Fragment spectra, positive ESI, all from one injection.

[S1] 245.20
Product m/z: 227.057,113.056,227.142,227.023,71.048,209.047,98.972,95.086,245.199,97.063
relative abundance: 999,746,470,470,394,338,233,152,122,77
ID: Likely inorganic or metal-containing ion. A better scan would help confirm this. tR 8.7 min.

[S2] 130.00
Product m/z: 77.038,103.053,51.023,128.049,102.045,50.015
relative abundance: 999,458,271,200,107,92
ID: Likely inorganic or metal-containing ion. A better scan would help confirm this. tR 8.7 min.

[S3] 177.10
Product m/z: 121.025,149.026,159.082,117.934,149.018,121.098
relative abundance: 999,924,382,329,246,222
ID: Likely inorganic or metal-containing ion. A better scan would help confirm this. tR 8.7 min.

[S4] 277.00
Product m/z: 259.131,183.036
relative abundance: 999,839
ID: Likely inorganic or metal-containing ion. A better scan would help confirm this. tR 8.7 min.

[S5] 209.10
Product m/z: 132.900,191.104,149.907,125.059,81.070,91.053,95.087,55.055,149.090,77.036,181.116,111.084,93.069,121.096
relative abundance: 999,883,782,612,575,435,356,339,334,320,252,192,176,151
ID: Likely inorganic or metal-containing ion. A better scan would help confirm this. tR 8.7 min.

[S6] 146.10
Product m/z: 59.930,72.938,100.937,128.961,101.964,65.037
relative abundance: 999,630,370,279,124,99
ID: Likely inorganic or metal-containing ion. A better scan would help confirm this. tR 8.7 min.

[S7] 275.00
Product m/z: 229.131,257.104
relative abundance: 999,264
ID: Likely inorganic or metal-containing ion. A better scan would help confirm this. tR 8.7 min.

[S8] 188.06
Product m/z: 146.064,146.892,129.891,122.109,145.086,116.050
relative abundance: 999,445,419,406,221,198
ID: Likely inorganic or metal-containing ion. A better scan would help confirm this. tR 8.7 min.

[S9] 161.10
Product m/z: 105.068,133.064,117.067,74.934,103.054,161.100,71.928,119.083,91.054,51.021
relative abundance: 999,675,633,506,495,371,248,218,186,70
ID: Likely inorganic or metal-containing ion. A better scan would help confirm this. tR 8.7 min.

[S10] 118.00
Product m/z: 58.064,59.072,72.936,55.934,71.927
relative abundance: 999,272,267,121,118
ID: Likely inorganic or metal-containing ion. A better scan would help confirm this. tR 8.7 min.

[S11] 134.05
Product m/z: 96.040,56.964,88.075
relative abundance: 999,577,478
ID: Likely inorganic or metal-containing ion. A better scan would help confirm this. tR 8.7 min.

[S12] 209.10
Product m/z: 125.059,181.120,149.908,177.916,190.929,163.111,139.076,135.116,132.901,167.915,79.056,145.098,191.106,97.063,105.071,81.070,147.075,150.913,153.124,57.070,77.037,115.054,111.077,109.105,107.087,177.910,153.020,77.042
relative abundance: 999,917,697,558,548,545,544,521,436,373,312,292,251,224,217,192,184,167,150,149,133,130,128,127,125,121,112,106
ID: Likely inorganic or metal-containing ion. A better scan would help confirm this. tR 8.7 min.

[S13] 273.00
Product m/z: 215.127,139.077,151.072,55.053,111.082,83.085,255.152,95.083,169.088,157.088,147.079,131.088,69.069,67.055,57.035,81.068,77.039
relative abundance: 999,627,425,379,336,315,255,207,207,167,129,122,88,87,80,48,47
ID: Likely inorganic or metal-containing ion. A better scan would help confirm this. tR 8.7 min.

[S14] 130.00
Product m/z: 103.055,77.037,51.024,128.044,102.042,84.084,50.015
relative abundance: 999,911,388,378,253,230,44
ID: Likely inorganic or metal-containing ion. A better scan would help confirm this. tR 8.7 min.

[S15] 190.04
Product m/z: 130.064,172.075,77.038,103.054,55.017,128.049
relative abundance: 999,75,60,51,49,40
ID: Likely inorganic or metal-containing ion. A better scan would help confirm this. tR 8.7 min.

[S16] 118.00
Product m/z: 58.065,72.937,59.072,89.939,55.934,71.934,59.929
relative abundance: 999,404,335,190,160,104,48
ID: Likely inorganic or metal-containing ion. A better scan would help confirm this. tR 8.7 min.

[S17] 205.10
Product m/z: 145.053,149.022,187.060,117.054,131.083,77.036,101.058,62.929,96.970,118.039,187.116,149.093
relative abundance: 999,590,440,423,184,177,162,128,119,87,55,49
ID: Likely inorganic or metal-containing ion. A better scan would help confirm this. tR 8.7 min.

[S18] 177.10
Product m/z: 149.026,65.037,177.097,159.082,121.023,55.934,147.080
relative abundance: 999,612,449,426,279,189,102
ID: Likely inorganic or metal-containing ion. A better scan would help confirm this. tR 8.7 min.

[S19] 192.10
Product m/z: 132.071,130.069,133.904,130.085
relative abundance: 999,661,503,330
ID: Likely inorganic or metal-containing ion. A better scan would help confirm this. tR 8.7 min.

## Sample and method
Organism: Mus musculus
MS platform: ABI Sciex 5600 TripleTOF
Study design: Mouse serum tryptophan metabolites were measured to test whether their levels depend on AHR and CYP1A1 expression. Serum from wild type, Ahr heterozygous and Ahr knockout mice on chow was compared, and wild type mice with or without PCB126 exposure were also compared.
Genotype: wild type
Treatment: none (chow diet)
Material: serum
Run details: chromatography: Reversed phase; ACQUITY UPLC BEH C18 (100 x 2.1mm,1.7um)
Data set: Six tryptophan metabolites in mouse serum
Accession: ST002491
